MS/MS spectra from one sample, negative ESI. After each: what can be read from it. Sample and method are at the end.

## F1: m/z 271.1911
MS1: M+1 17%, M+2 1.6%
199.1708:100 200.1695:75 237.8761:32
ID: Ion formula probably C15H27O4-. Much of the strong signal is not assigned to this ion. Elutes at 1.7 min. Energy setting: 20.

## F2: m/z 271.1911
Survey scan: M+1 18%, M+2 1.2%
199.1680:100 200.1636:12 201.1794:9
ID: Composition C15H27O4-; not identified further. This scan alone may not settle the call. Much of the strong signal is not assigned to this ion. Elutes at 1.8 min. Energy setting: 20.

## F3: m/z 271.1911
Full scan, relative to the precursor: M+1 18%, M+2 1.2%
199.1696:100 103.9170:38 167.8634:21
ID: C15H27O4-; most likely C15H28O4 as [M-H]-. No structure assigned. Elutes at 1.8 min. Energy setting: 20.
Annotated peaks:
199.1696: C12H23O2- loss of C3H4O2

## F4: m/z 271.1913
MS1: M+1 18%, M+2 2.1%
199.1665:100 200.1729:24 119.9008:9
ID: C15H27O4-; most likely C15H28O4 as [M-H]-. No structure assigned. Much of the strong signal is not assigned to this ion. Elutes at 1.8 min. Energy setting: 20.

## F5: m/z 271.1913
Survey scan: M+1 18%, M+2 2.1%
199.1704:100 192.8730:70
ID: C15H27O4-; most likely C15H28O4 as [M-H]-. No structure assigned. This scan alone may not settle the call. Elutes at 1.8 min. Energy setting: 20.
Structure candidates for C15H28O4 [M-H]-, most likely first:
3-dodecanoyloxypropanoic acid, CCCCCCCCCCCC(=O)OCCC(=O)O (0.19)
2-dodecanoyloxypropanoic acid, CCCCCCCCCCCC(=O)OC(C)C(=O)O (0.04)
something else (0.77)
Annotated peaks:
199.1704: C12H23O2- loss of C3H4O2

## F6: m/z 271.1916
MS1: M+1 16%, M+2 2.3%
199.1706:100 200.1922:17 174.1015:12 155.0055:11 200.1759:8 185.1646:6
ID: Ion formula probably C15H27O4-. Elutes at 1.8 min. Energy setting: 20.
Annotated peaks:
199.1706: C12H23O2- loss of C3H4O2

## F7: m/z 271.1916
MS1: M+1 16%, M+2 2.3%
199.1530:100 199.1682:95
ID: Composition C15H27O4-; not identified further. This scan alone may not settle the call. Much of the strong signal is not assigned to this ion. Elutes at 1.8 min. Energy setting: 20.

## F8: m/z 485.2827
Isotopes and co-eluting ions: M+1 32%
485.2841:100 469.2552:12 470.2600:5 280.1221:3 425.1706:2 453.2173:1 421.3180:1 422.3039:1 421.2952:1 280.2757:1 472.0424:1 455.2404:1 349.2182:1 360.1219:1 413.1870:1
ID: Tentatively CC(C)(C)c1cc2c(c(C(C)(C)C)c1)OP(=O)(O)Oc1c(cc(C(C)(C)C)cc1C(C)(C)C)C2 (C29H43O4P, [M-H]-). Elutes at 1.8 min. Energy setting: 20.
Structure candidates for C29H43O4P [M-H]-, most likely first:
CC(C)(C)c1cc2c(c(C(C)(C)C)c1)OP(=O)(O)Oc1c(cc(C(C)(C)C)cc1C(C)(C)C)C2 (0.61)
something else (0.39)
Annotated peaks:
413.1870: C24H30O4P- loss of C5H12
469.2552: C28H38O4P- loss of CH4
485.2841: C29H42O4P- precursor

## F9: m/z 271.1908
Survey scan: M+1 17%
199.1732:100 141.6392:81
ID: Composition C15H27O4-; not identified further. This scan alone may not settle the call. Much of the strong signal is not assigned to this ion. Elutes at 1.8 min. Energy setting: 20.

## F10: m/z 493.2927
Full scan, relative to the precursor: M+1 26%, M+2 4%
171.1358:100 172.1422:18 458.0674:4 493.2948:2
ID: Ion formula probably C24H46O8P-. This scan alone may not settle the call. Much of the strong signal is not assigned to this ion. Elutes at 2.2 min. Energy setting: 20.

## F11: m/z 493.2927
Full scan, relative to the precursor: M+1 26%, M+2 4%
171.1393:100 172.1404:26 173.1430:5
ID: Tentatively CCCCCCCCCC(=O)OCC(COP(=O)(O)OC)OC(=O)CCCCCCCCC or a related isomer (C24H47O8P, [M-H]-). Elutes at 2.2 min. Energy setting: 20.
Structure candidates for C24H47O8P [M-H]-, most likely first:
CCCCCCCCCC(=O)OCC(COP(=O)(O)OC)OC(=O)CCCCCCCCC (0.06)
CCCCCCCCCC(=O)OCC(COP(=O)(O)OCC)OC(=O)CCCCCCCC (0.05)
something else (0.89)
Annotated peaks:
171.1393: C10H19O2-

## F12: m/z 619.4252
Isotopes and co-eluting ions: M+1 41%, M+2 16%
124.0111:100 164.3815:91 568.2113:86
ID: Ion formula probably C36H59O8-. This scan alone may not settle the call. Much of the strong signal is not assigned to this ion. Elutes at 3.2 min. Energy setting: 20.

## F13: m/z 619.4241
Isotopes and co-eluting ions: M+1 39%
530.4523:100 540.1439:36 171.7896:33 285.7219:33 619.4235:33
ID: Ion formula probably C36H59O8-. This scan alone may not settle the call. Much of the strong signal is not assigned to this ion. Elutes at 3.2 min. Energy setting: 20.

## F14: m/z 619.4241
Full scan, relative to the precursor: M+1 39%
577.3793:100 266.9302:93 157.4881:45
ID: Ion formula probably C36H59O8-. This scan alone may not settle the call. Much of the strong signal is not assigned to this ion. Elutes at 3.2 min. Energy setting: 20.

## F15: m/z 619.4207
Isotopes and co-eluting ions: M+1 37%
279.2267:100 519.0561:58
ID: Ion formula probably C36H59O8-. This scan alone may not settle the call. Much of the strong signal is not assigned to this ion. Elutes at 3.2 min. Energy setting: 20.

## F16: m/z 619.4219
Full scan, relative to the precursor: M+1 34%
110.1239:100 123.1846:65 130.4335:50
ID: Ion formula probably C36H59O8-. This scan alone may not settle the call. Much of the strong signal is not assigned to this ion. Elutes at 3.3 min. Energy setting: 20.

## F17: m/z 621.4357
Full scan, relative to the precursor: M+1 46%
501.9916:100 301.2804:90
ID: Ion formula probably C36H61O8-. This scan alone may not settle the call. Much of the strong signal is not assigned to this ion. Elutes at 3.4 min. Energy setting: 20.

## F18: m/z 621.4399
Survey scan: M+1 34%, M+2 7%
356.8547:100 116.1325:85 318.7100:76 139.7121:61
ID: Ion formula probably C36H61O8-. This scan alone may not settle the call. Much of the strong signal is not assigned to this ion. Elutes at 3.4 min. Energy setting: 20.

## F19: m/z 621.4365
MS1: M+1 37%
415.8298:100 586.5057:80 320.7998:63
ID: Ion formula probably C36H61O8-. Much of the strong signal is not assigned to this ion. Elutes at 3.4 min. Energy setting: 20.

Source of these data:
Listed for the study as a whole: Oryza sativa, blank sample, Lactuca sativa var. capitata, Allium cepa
Mass spectrometer: Waters Xevo G2 Q-Tof
Run details: organism: Lactuca sativa var. capitata; cultivar: Star ray; tissue: leaf, stem; growth med: soil (promix and vermiculite)
Title: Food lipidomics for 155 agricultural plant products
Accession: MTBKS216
